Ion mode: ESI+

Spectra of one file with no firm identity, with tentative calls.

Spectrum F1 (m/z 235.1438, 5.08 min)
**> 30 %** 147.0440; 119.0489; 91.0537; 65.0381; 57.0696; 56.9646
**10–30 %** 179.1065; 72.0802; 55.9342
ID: Tentatively Coumaroyl putrescin, NCCCCNC(=O)C=Cc1ccc(O)cc1 (C13H18N2O2, [M+H]+). Class: Cinnamic acids and derivatives.
Chance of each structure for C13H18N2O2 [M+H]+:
- Coumaroyl putrescin, NCCCCNC(=O)C=Cc1ccc(O)cc1 60%
- other 40%
Peak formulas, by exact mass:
- 57.0696 = C4H9+
- 65.0381 = C5H5+
- 72.0802 = C4H10N+
- 91.0537 = C7H7+
- 119.0489 = C8H7O+
- 147.0440 = C9H7O2+
- 179.1065 = C11H15O2+

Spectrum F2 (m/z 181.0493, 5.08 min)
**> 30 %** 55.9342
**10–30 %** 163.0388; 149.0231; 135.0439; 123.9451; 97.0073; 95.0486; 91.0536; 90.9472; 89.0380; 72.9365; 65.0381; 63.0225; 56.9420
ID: Ion C9H9O4+, likely [M+H]+ of C9H8O4; structure open. Much of the strong signal is not assigned to this ion.

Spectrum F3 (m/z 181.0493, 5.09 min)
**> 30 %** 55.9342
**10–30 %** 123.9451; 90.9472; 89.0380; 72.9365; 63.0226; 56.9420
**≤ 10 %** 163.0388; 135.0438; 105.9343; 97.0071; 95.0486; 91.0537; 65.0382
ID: Ion C9H9O4+, likely [M+H]+ of C9H8O4; structure open. Much of the strong signal is not assigned to this ion.

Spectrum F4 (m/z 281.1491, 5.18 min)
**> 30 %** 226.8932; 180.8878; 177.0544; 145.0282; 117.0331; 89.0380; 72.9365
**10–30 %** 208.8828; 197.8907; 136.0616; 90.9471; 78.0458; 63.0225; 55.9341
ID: Ion C14H21N2O4+, likely [M+H]+ of C14H20N2O4; structure open.

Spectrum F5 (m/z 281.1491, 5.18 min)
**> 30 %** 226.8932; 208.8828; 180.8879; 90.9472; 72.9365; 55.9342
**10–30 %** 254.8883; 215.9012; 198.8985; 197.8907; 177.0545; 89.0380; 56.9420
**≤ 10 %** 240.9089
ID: The ion is C14H21N2O4+. A better scan would help confirm this. Much of the strong signal is not assigned to this ion.

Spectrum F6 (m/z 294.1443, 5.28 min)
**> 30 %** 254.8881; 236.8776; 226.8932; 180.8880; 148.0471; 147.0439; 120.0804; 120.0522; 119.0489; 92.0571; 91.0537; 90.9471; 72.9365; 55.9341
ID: Ion C14H20N3O4+, likely [M+H]+ of C14H19N3O4; structure open. Much of the strong signal is not assigned to this ion.

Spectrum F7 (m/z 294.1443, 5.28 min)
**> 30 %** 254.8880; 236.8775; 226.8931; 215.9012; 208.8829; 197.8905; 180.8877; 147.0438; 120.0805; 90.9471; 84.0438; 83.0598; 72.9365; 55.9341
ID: Ion C14H20N3O4+, likely [M+H]+ of C14H19N3O4; structure open. Much of the strong signal is not assigned to this ion.

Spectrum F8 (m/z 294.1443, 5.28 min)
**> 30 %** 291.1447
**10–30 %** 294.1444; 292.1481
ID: Best ion formula, uncertain: C14H20N3O4+. A better scan would help confirm this. Much of the strong signal is not assigned to this ion.

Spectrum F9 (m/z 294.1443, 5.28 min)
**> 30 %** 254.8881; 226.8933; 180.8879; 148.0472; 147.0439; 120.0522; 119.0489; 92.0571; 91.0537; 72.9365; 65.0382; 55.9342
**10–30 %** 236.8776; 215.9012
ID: Ion C14H20N3O4+, likely [M+H]+ of C14H19N3O4; structure open.
Chance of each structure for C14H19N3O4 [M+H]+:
- CC(NC(=O)C(C)NC(=O)OCc1ccccc1)C(N)=O 10%
- NC(=O)CCC(NC(=O)CNCc1ccccc1)C(=O)O (in silico) 4%
- other 86%
Peak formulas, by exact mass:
- 65.0382 = C5H5+
- 91.0537 = C7H7+
- 119.0489 = C8H7O+
- 147.0439 = C9H7O2+

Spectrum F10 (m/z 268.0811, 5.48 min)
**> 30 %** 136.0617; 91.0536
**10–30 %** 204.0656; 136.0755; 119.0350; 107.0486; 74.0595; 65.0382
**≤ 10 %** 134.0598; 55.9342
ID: Ion C12H14NO6+, likely [M+H]+ of C12H13NO6; structure open.
Peak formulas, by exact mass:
- 65.0382 = C5H5+
- 74.0595 = C3H8NO+
- 91.0536 = C7H7+
- 107.0486 = C7H7O+
- 134.0598 = C8H8NO+
- 136.0755 = C8H10NO+
- 204.0656 = C11H10NO3+

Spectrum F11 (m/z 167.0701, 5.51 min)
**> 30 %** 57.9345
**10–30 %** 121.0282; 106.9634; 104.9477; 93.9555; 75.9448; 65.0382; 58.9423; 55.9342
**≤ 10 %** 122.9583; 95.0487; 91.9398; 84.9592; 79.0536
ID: Ion C9H11O3+, likely [M+H]+ of C9H10O3; structure open. Much of the strong signal is not assigned to this ion.

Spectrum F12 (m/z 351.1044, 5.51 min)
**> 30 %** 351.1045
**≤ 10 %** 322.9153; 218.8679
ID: The ion is C15H20NaO8+. A better scan would help confirm this.

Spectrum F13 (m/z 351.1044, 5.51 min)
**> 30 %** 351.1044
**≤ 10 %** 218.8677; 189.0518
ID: The ion is C15H20NaO8+. A better scan would help confirm this.

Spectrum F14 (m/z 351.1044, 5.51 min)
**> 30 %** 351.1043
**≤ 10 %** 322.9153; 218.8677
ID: The ion is C15H20NaO8+. A better scan would help confirm this.

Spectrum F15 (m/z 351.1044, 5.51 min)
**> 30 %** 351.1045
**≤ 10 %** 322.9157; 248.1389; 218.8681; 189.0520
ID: The ion is C15H20NaO8+. A better scan would help confirm this.

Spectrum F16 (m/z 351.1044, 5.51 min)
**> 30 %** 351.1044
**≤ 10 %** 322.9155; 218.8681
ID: The ion is C15H20NaO8+. A better scan would help confirm this.

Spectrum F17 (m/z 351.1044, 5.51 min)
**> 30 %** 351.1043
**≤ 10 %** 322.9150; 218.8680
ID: The ion is C15H20NaO8+. A better scan would help confirm this.

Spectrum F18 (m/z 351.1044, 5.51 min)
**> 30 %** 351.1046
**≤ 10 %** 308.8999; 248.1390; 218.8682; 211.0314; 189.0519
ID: The ion is C15H20NaO8+. A better scan would help confirm this.

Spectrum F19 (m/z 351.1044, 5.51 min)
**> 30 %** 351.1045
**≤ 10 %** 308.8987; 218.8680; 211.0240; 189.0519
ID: Ion C15H20NaO8+, likely [M+Na]+ of C15H20O8; structure open.

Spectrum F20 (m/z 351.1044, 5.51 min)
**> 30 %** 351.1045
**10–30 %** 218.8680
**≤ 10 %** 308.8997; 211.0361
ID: The ion is C15H20NaO8+. A better scan would help confirm this.

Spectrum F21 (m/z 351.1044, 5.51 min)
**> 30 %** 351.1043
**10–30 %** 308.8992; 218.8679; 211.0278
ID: The ion is C15H20NaO8+. A better scan would help confirm this.

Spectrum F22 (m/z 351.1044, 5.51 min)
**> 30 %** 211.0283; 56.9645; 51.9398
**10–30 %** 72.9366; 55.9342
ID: The ion is C15H20NaO8+. A better scan would help confirm this. Much of the strong signal is not assigned to this ion.

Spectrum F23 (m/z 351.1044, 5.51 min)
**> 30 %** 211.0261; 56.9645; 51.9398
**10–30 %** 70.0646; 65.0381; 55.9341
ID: Fragments with one fitting formula: 70.0646 C4H8N+, 65.0381 C5H5+. Formula: undetermined. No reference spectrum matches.

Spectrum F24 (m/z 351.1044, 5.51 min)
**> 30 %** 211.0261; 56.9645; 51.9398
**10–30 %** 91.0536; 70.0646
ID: Fragments with one fitting formula: 91.0536 C7H7+, 70.0646 C4H8N+. Formula: undetermined. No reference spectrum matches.

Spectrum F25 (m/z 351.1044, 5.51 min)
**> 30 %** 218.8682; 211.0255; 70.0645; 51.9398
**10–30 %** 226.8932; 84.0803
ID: Fragments with one fitting formula: 84.0803 C5H10N+, 70.0645 C4H8N+. Formula: undetermined. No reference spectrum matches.

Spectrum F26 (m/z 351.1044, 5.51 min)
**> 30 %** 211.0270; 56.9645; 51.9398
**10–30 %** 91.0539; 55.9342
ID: The ion is C15H20NaO8+. A better scan would help confirm this. Much of the strong signal is not assigned to this ion.

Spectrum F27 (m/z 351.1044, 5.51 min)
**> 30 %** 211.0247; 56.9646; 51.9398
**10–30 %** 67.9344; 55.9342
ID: The ion is C15H20NaO8+. A better scan would help confirm this. Much of the strong signal is not assigned to this ion.

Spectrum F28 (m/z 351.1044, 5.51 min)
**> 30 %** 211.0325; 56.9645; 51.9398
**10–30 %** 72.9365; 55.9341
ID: The ion is C15H20NaO8+. A better scan would help confirm this. Much of the strong signal is not assigned to this ion.

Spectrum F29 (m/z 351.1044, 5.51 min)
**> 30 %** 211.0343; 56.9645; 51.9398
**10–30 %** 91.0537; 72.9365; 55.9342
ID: The ion is C15H20NaO8+. A better scan would help confirm this. Much of the strong signal is not assigned to this ion.
